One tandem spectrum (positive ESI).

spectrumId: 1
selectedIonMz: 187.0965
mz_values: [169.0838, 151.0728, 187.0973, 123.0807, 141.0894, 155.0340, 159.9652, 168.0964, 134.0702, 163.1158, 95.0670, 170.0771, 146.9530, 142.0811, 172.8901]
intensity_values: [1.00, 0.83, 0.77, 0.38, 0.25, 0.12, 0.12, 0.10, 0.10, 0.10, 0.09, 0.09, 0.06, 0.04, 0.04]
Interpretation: The ion is C9H15O4+. This scan alone may not settle the call. Elutes at 2.2 min.

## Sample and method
Species: Homo sapiens
Instrument: maXis
Study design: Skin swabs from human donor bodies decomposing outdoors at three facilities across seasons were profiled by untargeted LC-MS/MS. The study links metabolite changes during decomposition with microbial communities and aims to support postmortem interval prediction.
Clinical group: deceased
Material: skin swab
Method: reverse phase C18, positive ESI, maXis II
Extract: 80% methanol
Treatment: decomposition of donor body outdoors
Data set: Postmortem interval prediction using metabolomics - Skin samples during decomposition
